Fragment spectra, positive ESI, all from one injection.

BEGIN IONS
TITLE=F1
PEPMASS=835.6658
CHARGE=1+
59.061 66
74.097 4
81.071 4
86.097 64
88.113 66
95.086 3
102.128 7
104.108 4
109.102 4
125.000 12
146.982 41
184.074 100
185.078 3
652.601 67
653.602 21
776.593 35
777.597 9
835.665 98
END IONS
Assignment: Tentative composition C47H93N2NaO6P+. (p = 0.69). Observed at 661 s.
Annotated peaks: 59.061: C2H7N2+; 86.097: C5H12N+; 88.113: C5H14N+; 102.128: C6H16N+; 104.108: C5H14NO+; 146.982: C2H5NaO4P+; 776.593: C44H84NNaO6P+; 835.665: precursor

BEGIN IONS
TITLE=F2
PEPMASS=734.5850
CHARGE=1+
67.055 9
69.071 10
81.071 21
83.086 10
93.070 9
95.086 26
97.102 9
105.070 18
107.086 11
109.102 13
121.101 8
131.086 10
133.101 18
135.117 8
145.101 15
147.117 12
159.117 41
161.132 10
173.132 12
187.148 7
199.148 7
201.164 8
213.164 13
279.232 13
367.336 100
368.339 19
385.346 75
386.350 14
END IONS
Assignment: Small ions: 173.132 C13H17+, 161.132 C12H17+, 159.117 C12H15+, 147.117 C11H15+, 145.101 C11H13+, 135.117 C10H15+, 133.101 C10H13+, 131.086 C10H11+, 121.101 C9H13+, 109.102 C8H13+, 107.086 C8H11+, 105.070 C8H9+, 97.102 C7H13+, 95.086 C7H11+, 93.070 C7H9+, 83.086 C6H11+, 81.071 C6H9+, 69.071 C5H9+, 67.055 C5H7+. Formula candidates: C51H76NO2+ (91% of fragment height). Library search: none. Observed at 662 s.

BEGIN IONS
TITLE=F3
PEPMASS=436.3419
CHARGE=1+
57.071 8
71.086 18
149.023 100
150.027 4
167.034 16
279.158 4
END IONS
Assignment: C26H46NO4+; most likely C26H42O4 as [M+NH4]+. No structure assigned. Class: Benzene and substituted derivatives. (p = 0.93). Observed at 662 s.
Annotated peaks: 57.071: C4H9+; 71.086: C5H11+; 149.023: C8H5O3+; 167.034: C8H7O4+; 279.158: C16H23O4+
Structure candidates for C26H42O4 [M+NH4]+, most likely first: Dinonyl phthalate, CCCCCCCCCOC(=O)c1ccccc1C(=O)OCCCCCCCCC 0.11; Octyl decyl phthalate, CCCCCCCCCCOC(=O)c1ccccc1C(=O)OCCCCCCCC 0.05; 1-O-heptyl 2-O-undecyl benzene-1,2-dicarboxylate, CCCCCCCCCCCOC(=O)c1ccccc1C(=O)OCCCCCCC 0.04; bis(2-ethylheptyl) benzene-1,2-dicarboxylate, CCCCCC(CC)COC(=O)c1ccccc1C(=O)OCC(CC)CCCCC 0.03; not listed 0.77

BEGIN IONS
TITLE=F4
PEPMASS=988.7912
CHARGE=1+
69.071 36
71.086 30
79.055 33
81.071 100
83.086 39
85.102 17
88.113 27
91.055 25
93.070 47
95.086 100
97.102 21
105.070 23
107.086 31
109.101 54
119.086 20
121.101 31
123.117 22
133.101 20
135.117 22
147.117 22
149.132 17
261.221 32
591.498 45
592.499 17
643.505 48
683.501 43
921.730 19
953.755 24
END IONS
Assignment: Precursor loses H2O + NH3 to 953.755. Small ions: 149.132 C11H17+, 147.117 C11H15+, 135.117 C10H15+, 133.101 C10H13+, 123.117 C9H15+, 121.101 C9H13+, 119.086 C9H11+, 109.101 C8H13+, 107.086 C8H11+, 105.070 C8H9+, 97.102 C7H13+, 95.086 C7H11+, 93.070 C7H9+, 91.055 C7H7+, 88.113 C5H14N+, 85.102 C6H13+, 83.086 C6H11+, 81.071 C6H9+, 79.055 C6H7+, 71.086 C5H11+, 69.071 C5H9+. Possible markers: 91.055 (benzyl or tropylium). No confident formula. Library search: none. Observed at 669 s.

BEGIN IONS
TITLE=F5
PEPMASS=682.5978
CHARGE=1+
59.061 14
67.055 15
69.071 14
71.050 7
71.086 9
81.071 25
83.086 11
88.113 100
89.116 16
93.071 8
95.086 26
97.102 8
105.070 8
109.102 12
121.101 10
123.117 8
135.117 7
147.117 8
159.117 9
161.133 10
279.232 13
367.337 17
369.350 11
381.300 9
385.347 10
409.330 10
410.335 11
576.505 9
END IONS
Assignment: Tentative composition C41H80NO6+. (p = 0.55). Observed at 670 s.
Annotated peaks: 67.055: C5H7+; 69.071: C5H9+; 71.050: C4H7O+; 71.086: C5H11+; 81.071: C6H9+; 83.086: C6H11+; 93.071: C7H9+; 95.086: C7H11+; 97.102: C7H13+; 105.070: C8H9+; 109.102: C8H13+; 121.101: C9H13+; 123.117: C9H15+; 135.117: C10H15+; 147.117: C11H15+; 159.117: C12H15+; 161.133: C12H17+; 279.232: C18H31O2+; 367.337: C27H43+; 369.350: C27H45+; 381.300: C23H41O4+

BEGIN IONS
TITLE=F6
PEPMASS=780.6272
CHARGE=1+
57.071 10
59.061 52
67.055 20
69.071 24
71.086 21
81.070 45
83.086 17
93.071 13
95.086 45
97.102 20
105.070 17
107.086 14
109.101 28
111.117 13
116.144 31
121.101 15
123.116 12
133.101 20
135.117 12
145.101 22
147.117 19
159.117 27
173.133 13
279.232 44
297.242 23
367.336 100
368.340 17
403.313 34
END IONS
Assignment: Small ions: 173.133 C13H17+, 159.117 C12H15+, 147.117 C11H15+, 145.101 C11H13+, 135.117 C10H15+, 133.101 C10H13+, 123.116 C9H15+, 121.101 C9H13+, 116.144 C7H18N+, 111.117 C8H15+, 109.101 C8H13+, 107.086 C8H11+, 105.070 C8H9+, 97.102 C7H13+, 95.086 C7H11+, 93.071 C7H9+, 83.086 C6H11+, 81.070 C6H9+, 71.086 C5H11+, 69.071 C5H9+, 67.055 C5H7+, 59.061 C2H7N2+, 57.071 C4H9+. No confident formula. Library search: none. Observed at 671 s.

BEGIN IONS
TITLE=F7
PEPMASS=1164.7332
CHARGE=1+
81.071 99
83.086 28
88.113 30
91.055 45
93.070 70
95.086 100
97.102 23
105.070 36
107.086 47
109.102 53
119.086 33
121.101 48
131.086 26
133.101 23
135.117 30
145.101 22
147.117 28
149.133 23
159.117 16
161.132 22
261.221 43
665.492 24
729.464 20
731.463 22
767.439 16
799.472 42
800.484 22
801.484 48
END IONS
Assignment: Small ions: 161.132 C12H17+, 159.117 C12H15+, 149.133 C11H17+, 147.117 C11H15+, 145.101 C11H13+, 135.117 C10H15+, 133.101 C10H13+, 131.086 C10H11+, 121.101 C9H13+, 119.086 C9H11+, 109.102 C8H13+, 107.086 C8H11+, 105.070 C8H9+, 97.102 C7H13+, 95.086 C7H11+, 93.070 C7H9+, 91.055 C7H7+, 88.113 C5H14N+, 83.086 C6H11+, 81.071 C6H9+. Possible markers: 91.055 (benzyl or tropylium). No confident formula. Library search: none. Observed at 673 s.

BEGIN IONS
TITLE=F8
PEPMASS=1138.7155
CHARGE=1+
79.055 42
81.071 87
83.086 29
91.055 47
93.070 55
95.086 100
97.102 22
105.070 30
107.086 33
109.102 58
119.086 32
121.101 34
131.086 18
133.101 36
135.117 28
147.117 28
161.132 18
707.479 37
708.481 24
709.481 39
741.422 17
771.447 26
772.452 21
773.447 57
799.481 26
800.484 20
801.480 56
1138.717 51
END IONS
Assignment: Small ions: 161.132 C12H17+, 147.117 C11H15+, 135.117 C10H15+, 133.101 C10H13+, 131.086 C10H11+, 121.101 C9H13+, 119.086 C9H11+, 109.102 C8H13+, 107.086 C8H11+, 105.070 C8H9+, 97.102 C7H13+, 95.086 C7H11+, 93.070 C7H9+, 91.055 C7H7+, 83.086 C6H11+, 81.071 C6H9+, 79.055 C6H7+. Possible markers: 91.055 (benzyl or tropylium). No confident formula. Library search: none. Observed at 675 s.

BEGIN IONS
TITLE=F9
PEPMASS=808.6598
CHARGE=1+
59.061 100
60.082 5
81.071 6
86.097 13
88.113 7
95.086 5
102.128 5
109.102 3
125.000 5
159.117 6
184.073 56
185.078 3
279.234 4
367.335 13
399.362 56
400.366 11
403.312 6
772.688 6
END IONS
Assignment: Small ions: 159.117 C12H15+, 88.113 C5H14N+, 86.097 C5H12N+, 81.071 C6H9+, 59.061 C2H7N2+. No confident formula. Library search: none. Observed at 675 s.

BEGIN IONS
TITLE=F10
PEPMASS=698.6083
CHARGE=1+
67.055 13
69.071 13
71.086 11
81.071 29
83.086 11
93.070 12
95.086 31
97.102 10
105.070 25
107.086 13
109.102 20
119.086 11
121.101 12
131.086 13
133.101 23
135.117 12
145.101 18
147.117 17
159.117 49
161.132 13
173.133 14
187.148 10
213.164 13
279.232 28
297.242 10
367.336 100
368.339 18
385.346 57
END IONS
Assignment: C45H80NO4+; most likely C45H76O4 as [M+NH4]+. No structure assigned. Class: Steroids and steroid derivatives. (p = 0.80). Observed at 676 s.
Annotated peaks: 67.055: C5H7+; 69.071: C5H9+; 71.086: C5H11+; 81.071: C6H9+; 83.086: C6H11+; 93.070: C7H9+; 95.086: C7H11+; 97.102: C7H13+; 105.070: C8H9+; 107.086: C8H11+; 109.102: C8H13+; 119.086: C9H11+; 121.101: C9H13+; 131.086: C10H11+; 133.101: C10H13+; 135.117: C10H15+; 145.101: C11H13+; 147.117: C11H15+; 159.117: C12H15+; 161.132: C12H17+; 173.133: C13H17+; 187.148: C14H19+; 213.164: C16H21+; 279.232: C18H31O2+; 297.242: C18H33O3+; 367.336: C27H43+; 385.346: C27H45O+

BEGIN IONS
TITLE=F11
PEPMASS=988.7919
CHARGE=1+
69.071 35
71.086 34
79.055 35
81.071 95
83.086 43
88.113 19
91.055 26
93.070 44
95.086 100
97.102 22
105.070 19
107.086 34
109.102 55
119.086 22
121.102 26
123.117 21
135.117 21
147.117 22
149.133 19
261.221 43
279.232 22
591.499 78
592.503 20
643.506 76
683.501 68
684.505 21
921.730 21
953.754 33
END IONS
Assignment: Precursor loses H2O + NH3 to 953.754. Small ions: 149.133 C11H17+, 147.117 C11H15+, 135.117 C10H15+, 123.117 C9H15+, 121.102 C9H13+, 119.086 C9H11+, 109.102 C8H13+, 107.086 C8H11+, 105.070 C8H9+, 97.102 C7H13+, 95.086 C7H11+, 93.070 C7H9+, 91.055 C7H7+, 88.113 C5H14N+, 83.086 C6H11+, 81.071 C6H9+, 79.055 C6H7+, 71.086 C5H11+, 69.071 C5H9+. Possible markers: 91.055 (benzyl or tropylium). No confident formula. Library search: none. Observed at 678 s.

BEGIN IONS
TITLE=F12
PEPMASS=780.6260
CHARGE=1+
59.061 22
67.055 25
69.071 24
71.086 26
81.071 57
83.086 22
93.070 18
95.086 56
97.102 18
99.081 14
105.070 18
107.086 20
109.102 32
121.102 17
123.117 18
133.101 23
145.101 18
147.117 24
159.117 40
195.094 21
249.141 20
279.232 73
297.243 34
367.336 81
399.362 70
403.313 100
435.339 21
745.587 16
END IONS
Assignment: Small ions: 159.117 C12H15+, 147.117 C11H15+, 145.101 C11H13+, 133.101 C10H13+, 123.117 C9H15+, 121.102 C9H13+, 109.102 C8H13+, 107.086 C8H11+, 105.070 C8H9+, 97.102 C7H13+, 95.086 C7H11+, 93.070 C7H9+, 83.086 C6H11+, 81.071 C6H9+, 71.086 C5H11+, 69.071 C5H9+, 67.055 C5H7+, 59.061 C2H7N2+. No confident formula. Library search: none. Observed at 680 s.

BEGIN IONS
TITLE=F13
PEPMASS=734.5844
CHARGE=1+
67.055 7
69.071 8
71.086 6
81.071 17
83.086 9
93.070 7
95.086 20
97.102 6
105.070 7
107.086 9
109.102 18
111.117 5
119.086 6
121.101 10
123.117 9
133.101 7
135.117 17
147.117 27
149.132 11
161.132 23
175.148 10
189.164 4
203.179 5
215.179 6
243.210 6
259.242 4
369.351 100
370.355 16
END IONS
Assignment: Tentative composition C42H81NNaO7+. This ion alone may not settle the call. (p = 0.87). Observed at 681 s.
Annotated peaks: 67.055: C5H7+; 69.071: C5H9+; 71.086: C5H11+; 81.071: C6H9+; 83.086: C6H11+; 93.070: C7H9+; 95.086: C7H11+; 97.102: C7H13+; 105.070: C8H9+; 107.086: C8H11+; 109.102: C8H13+; 111.117: C8H15+; 119.086: C9H11+; 121.101: C9H13+; 123.117: C9H15+; 133.101: C10H13+; 135.117: C10H15+; 147.117: C11H15+; 149.132: C11H17+; 161.132: C12H17+; 175.148: C13H19+; 189.164: C14H21+; 203.179: C15H23+; 215.179: C16H23+

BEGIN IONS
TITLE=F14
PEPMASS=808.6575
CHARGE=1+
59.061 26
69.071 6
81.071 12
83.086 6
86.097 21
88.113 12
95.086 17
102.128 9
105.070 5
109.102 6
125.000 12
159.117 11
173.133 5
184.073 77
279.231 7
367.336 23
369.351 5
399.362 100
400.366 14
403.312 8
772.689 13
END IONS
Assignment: Small ions: 173.133 C13H17+, 159.117 C12H15+, 109.102 C8H13+, 105.070 C8H9+, 102.128 C6H16N+, 95.086 C7H11+, 88.113 C5H14N+, 86.097 C5H12N+, 83.086 C6H11+, 81.071 C6H9+, 69.071 C5H9+, 59.061 C2H7N2+. No confident formula. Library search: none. Observed at 684 s.

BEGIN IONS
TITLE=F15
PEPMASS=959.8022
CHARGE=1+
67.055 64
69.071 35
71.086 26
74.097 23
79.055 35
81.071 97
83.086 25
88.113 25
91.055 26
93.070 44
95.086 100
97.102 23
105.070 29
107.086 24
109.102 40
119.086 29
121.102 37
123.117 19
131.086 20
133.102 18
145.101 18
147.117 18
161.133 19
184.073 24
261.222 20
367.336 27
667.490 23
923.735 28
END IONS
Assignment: Tentative composition C58H107N2O8+. This ion alone may not settle the call. (p = 0.89). Observed at 686 s.
Annotated peaks: 67.055: C5H7+; 69.071: C5H9+; 71.086: C5H11+; 74.097: C4H12N+; 79.055: C6H7+; 81.071: C6H9+; 83.086: C6H11+; 88.113: C5H14N+; 91.055: C7H7+; 93.070: C7H9+; 95.086: C7H11+; 97.102: C7H13+; 105.070: C8H9+; 107.086: C8H11+; 109.102: C8H13+; 119.086: C9H11+; 121.102: C9H13+; 123.117: C9H15+; 131.086: C10H11+; 133.102: C10H13+; 145.101: C11H13+; 147.117: C11H15+; 161.133: C12H17+; 261.222: C18H29O+; 367.336: C27H43+; 667.490: C37H67N2O8+

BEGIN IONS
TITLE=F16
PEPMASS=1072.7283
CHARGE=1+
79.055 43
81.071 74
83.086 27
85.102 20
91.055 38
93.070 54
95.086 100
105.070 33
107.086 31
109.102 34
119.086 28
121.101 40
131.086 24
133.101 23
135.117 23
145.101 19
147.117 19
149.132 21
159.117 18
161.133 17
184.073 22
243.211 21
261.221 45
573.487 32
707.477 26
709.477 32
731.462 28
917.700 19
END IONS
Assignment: Small ions: 161.133 C12H17+, 159.117 C12H15+, 149.132 C11H17+, 147.117 C11H15+, 145.101 C11H13+, 135.117 C10H15+, 133.101 C10H13+, 131.086 C10H11+, 121.101 C9H13+, 119.086 C9H11+, 109.102 C8H13+, 107.086 C8H11+, 105.070 C8H9+, 95.086 C7H11+, 93.070 C7H9+, 91.055 C7H7+, 85.102 C6H13+, 83.086 C6H11+, 81.071 C6H9+, 79.055 C6H7+. Possible markers: 91.055 (benzyl or tropylium). No confident formula. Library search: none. Observed at 687 s.

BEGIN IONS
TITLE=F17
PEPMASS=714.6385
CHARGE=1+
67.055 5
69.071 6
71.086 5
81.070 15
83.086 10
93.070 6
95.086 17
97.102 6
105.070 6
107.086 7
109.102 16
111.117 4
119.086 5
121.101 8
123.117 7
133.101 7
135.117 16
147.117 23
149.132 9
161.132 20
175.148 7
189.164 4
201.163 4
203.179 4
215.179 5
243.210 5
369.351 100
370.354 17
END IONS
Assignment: Tentative composition C46H84NO4+. (p = 0.76). Observed at 689 s.
Annotated peaks: 67.055: C5H7+; 69.071: C5H9+; 71.086: C5H11+; 81.070: C6H9+; 83.086: C6H11+; 93.070: C7H9+; 95.086: C7H11+; 97.102: C7H13+; 105.070: C8H9+; 107.086: C8H11+; 109.102: C8H13+; 119.086: C9H11+; 121.101: C9H13+; 123.117: C9H15+; 133.101: C10H13+; 135.117: C10H15+; 147.117: C11H15+; 149.132: C11H17+; 161.132: C12H17+; 175.148: C13H19+; 189.164: C14H21+; 201.163: C15H21+; 215.179: C16H23+; 243.210: C18H27+; 369.351: C27H45+

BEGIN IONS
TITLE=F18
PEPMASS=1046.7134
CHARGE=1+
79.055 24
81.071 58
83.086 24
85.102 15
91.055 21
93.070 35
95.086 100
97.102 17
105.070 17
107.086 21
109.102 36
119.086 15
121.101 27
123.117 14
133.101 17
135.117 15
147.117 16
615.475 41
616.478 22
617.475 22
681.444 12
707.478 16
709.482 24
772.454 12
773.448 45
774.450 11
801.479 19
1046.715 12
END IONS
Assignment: Small ions: 147.117 C11H15+, 135.117 C10H15+, 133.101 C10H13+, 123.117 C9H15+, 121.101 C9H13+, 119.086 C9H11+, 109.102 C8H13+, 107.086 C8H11+, 105.070 C8H9+, 97.102 C7H13+, 95.086 C7H11+, 93.070 C7H9+, 91.055 C7H7+, 85.102 C6H13+, 83.086 C6H11+, 81.071 C6H9+, 79.055 C6H7+. Possible markers: 91.055 (benzyl or tropylium). No confident formula. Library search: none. Observed at 689 s.

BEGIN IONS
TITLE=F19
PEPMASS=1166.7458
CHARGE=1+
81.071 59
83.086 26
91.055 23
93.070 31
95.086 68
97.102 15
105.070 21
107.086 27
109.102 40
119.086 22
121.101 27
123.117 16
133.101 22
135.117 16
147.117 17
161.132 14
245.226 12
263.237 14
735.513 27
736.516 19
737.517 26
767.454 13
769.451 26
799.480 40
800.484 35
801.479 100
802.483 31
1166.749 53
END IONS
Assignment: Small ions: 161.132 C12H17+, 147.117 C11H15+, 135.117 C10H15+, 133.101 C10H13+, 123.117 C9H15+, 121.101 C9H13+, 119.086 C9H11+, 109.102 C8H13+, 107.086 C8H11+, 105.070 C8H9+, 97.102 C7H13+, 95.086 C7H11+, 93.070 C7H9+, 91.055 C7H7+, 83.086 C6H11+, 81.071 C6H9+. Possible markers: 91.055 (benzyl or tropylium). No confident formula. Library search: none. Observed at 691 s.

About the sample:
Sample origin: Homo sapiens
Extract: chloroform/methanol (2:1)
Material: plasma
Data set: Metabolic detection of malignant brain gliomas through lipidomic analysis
